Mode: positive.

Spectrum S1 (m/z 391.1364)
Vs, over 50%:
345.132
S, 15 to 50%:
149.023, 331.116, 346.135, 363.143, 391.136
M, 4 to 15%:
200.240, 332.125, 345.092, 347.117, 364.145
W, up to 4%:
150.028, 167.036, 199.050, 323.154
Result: Neutral losses: CO to 363.143, CH2O2 to 345.132, C2H4O2 to 331.116. No confident formula. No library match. tR 405 s.

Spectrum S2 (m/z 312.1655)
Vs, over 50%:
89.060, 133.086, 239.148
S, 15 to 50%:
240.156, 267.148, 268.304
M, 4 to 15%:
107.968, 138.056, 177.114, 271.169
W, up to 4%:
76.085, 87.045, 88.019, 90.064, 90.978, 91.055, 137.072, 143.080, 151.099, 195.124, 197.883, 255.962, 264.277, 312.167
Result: Tentative formulas, best first: C12H26NO8+ (score 0.56, explains 58%). If right, neutral C12H22O8, [M+NH4]+. Assuming C12H26NO8+: fragment formulas: 239.148 C10H23O6+, 133.086 C6H13O3+, 89.060 C4H9O2+. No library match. tR 406 s.

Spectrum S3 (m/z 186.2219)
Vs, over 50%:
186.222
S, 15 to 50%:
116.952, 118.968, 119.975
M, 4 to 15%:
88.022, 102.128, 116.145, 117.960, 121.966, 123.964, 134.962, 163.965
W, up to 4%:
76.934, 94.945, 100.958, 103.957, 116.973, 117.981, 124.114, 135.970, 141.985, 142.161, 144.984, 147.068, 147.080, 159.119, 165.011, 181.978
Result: Best ion formula, uncertain: C12H28N+. Possibly formed in the source. tR 403 s.

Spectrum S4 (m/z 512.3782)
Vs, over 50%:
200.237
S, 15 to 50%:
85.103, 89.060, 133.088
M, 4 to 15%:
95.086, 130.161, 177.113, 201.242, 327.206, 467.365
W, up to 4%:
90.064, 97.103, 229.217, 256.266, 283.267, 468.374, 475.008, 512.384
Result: Low-mass fragments fit 89.060 C4H9O2+, 85.103 C6H13+. No confident formula. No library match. tR 401 s.

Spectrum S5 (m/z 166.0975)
Vs, over 50%:
124.087 [C6H10N3+ loss of C2H2O]
S, 15 to 50%:
166.097 [C8H12N3O+ precursor]
M, 4 to 15%:
83.061 [C4H7N2+ loss of C4H5NO], 125.071 [C6H9N2O+ loss of C2H3N], 125.082, 125.091, 148.087 [C8H10N3+ loss of H2O]
W, up to 4%:
84.045, 150.066
Result: C8H12N3O+; most likely C8H11N3O as [M+H]+. No structure assigned. tR 410 s.
Possible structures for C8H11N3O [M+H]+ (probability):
N-(2,5-dimethylpyrimidin-4-yl)acetamide, CC(=O)Nc1nc(C)ncc1C (in silico) (0.09)
CC(=O)Nc1cnc(C)nc1C (in silico) (0.04)
CC(=O)Nc1nc(C)cnc1C (in silico) (0.04)
something else (0.83)

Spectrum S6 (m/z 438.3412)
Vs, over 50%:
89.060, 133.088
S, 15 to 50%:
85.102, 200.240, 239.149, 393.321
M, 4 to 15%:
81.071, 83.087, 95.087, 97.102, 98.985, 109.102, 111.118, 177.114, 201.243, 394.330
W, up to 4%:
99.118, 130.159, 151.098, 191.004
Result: Neutral losses: CH3NO to 393.321. Low-mass fragments fit 109.102 C8H13+, 97.102 C7H13+, 95.087 C7H11+, 89.060 C4H9O2+, 85.102 C6H13+. No confident formula. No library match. tR 400 s.

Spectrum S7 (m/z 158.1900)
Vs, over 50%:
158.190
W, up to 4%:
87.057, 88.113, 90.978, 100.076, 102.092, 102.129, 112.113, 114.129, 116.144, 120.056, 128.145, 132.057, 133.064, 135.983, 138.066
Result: Composition C10H24N+; not identified further. tR 400 s.

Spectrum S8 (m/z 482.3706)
Vs, over 50%:
89.060 [C4H9O2+], 133.088
S, 15 to 50%:
85.103 [C6H13+], 177.115 [C11H15NO+•], 283.176 [C12H27O7+], 437.348 [C23H49O7+ loss of CH3NO], 482.374 [C24H52NO8+ precursor]
M, 4 to 15%:
99.118 [C7H15+], 101.072, 130.161, 189.123, 199.209, 205.109, 297.112, 305.863, 428.144, 438.354, 463.845
W, up to 4%:
79.058
Result: Best ion formula, uncertain: C24H52NO8+. Class: Carboxylic acids and derivatives. tR 404 s.

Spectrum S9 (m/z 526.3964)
Vs, over 50%:
89.060 [C4H9O2+], 133.086 [C6H13O3+]
S, 15 to 50%:
85.103 [C6H13+], 130.161
M, 4 to 15%:
95.087 [C7H11+], 177.113 [C8H17O4+], 193.924, 197.991, 200.239 [C13H30N+], 243.235, 297.727, 327.205, 442.237, 481.383, 492.852, 526.396 [C26H56NO9+ precursor]
Result: Best ion formula, uncertain: C26H56NO9+. tR 408 s.
Possible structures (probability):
CCCCCCCCCCCC(=O)OCCOCCOCCOCCOCCOCCOCCO as [M+NH4]+ (0.23)
CCCCCCCCOCCOCCOCCOCCOCCOCCOCCOCCOCCN as [M+H]+ (0.04)
something else (0.73)

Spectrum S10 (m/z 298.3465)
Vs, over 50%:
298.346 [C20H44N+ precursor]
S, 15 to 50%:
186.222 [C12H28N+]
W, up to 4%:
85.103, 102.129, 187.225, 214.256
Result: Composition C20H44N+; not identified further. Class: Organonitrogen compounds. This scan alone may not settle the call. tR 410 s.

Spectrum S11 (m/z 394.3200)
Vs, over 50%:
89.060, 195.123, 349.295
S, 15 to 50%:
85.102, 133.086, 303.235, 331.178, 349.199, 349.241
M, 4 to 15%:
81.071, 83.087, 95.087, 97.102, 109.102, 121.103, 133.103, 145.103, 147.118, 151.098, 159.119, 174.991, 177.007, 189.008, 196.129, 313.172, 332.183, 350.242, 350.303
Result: Low-mass fragments fit 147.118 C11H15+, 133.103 C10H13+, 121.103 C9H13+, 109.102 C8H13+, 97.102 C7H13+, 95.087 C7H11+, 89.060 C4H9O2+, 85.102 C6H13+, 83.087 C6H11+. No confident formula. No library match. tR 398 s.

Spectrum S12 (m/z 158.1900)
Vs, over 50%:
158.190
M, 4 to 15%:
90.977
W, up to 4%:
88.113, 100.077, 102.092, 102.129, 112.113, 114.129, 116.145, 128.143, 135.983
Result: Best ion formula, uncertain: C10H24N+. This scan alone may not settle the call. tR 406 s.

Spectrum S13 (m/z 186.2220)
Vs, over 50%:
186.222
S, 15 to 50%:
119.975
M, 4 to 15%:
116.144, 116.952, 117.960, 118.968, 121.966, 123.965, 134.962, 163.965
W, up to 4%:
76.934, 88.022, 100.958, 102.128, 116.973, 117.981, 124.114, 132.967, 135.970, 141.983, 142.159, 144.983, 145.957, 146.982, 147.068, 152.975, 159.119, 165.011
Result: Best ion formula, uncertain: C12H28N+. Possibly formed in the source. tR 409 s.

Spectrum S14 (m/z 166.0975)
Vs, over 50%:
124.087 [C6H10N3+ loss of C2H2O], 125.082
S, 15 to 50%:
166.097 [C8H12N3O+ precursor]
M, 4 to 15%:
83.061 [C4H7N2+ loss of C4H5NO], 125.071 [C6H9N2O+ loss of C2H3N], 125.090, 148.087 [C8H10N3+ loss of H2O]
W, up to 4%:
84.045, 107.061, 109.076, 122.071, 150.066, 150.102
Result: C8H12N3O+; most likely C8H11N3O as [M+H]+. No structure assigned. tR 403 s.
Possible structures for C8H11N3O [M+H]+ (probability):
N-(2,5-dimethylpyrimidin-4-yl)acetamide, CC(=O)Nc1nc(C)ncc1C (in silico) (0.09)
CC(=O)Nc1cnc(C)nc1C (in silico) (0.04)
CC(=O)Nc1nc(C)cnc1C (in silico) (0.04)
something else (0.83)

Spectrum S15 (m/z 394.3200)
Vs, over 50%:
89.060 [C4H9O2+], 195.126 [C11H17NO2+•]
S, 15 to 50%:
85.103, 133.086 [C6H13O3+], 349.200, 349.241, 349.294 [C19H41O5+ loss of CH3NO]
M, 4 to 15%:
81.071 [C6H9+], 83.087 [C6H11+], 85.098, 90.065, 90.978, 97.102 [C7H13+], 111.118 [C8H15+], 130.160, 151.098 [C6H15O4+], 158.965, 173.013, 174.992, 177.114, 189.008, 303.198, 303.233, 331.183, 350.302
W, up to 4%:
95.086, 109.102
Result: Best ion formula, uncertain: C20H44NO6+. This scan alone may not settle the call. tR 404 s.

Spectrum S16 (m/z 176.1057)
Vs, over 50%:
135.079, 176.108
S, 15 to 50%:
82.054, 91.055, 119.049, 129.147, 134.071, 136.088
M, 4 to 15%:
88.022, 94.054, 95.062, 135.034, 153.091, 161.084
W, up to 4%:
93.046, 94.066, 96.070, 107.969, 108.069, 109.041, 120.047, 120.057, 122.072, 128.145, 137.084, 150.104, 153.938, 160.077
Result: Best ion formula, uncertain: C11H14NO+. tR 400 s.

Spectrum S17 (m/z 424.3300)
Vs, over 50%:
89.060 [C4H9O2+], 133.086 [C6H13O3+]
S, 15 to 50%:
85.102 [C6H13+], 239.153, 379.305 [C20H43O6+ loss of CH3NO]
M, 4 to 15%:
95.087, 97.103 [C7H13+], 167.057 [C5H11O6+], 177.114, 195.125, 379.221, 380.312
W, up to 4%:
81.071, 83.087, 87.045, 90.064, 98.986, 109.102, 123.119, 164.942, 361.210, 384.941
Result: Best ion formula, uncertain: C21H46NO7+. tR 399 s.
Possible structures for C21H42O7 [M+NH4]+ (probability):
CCCCCCCCCCOCCOCCOCCOCCOCCOC=O (in silico) (0.13)
something else (0.87)

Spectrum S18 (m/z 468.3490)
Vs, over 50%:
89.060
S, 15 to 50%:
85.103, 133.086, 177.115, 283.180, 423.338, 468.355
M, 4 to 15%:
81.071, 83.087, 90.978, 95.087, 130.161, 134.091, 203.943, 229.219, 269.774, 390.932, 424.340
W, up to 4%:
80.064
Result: Low-mass fragments fit 89.060 C4H9O2+, 85.103 C6H13+, 83.087 C6H11+. No confident formula. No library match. tR 405 s.

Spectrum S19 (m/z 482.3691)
Vs, over 50%:
89.060 [C4H9O2+], 133.086 [C6H13O3+]
S, 15 to 50%:
85.103, 177.115 [C11H15NO+•], 283.180, 437.357
M, 4 to 15%:
130.160, 243.235, 251.308, 438.360, 482.371 [C24H52NO8+ precursor]
W, up to 4%:
105.035, 199.203, 220.872, 315.805
Result: C24H52NO8+; most likely C24H48O8 as [M+NH4]+. No structure assigned. This scan alone may not settle the call. tR 410 s.

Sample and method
Species named by the depositors: Homo sapiens
MS platform: Q Exactive
Preparation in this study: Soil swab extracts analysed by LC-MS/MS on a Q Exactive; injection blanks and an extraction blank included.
Health: pre rupture
Treatment: corpse decomposition
Time: 4 days since placement
Setting: pine forest
Material: soil beneath corpse left hip
Dataset: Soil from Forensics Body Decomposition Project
Keywords: Corpse, Swab, Decomposition
Accession: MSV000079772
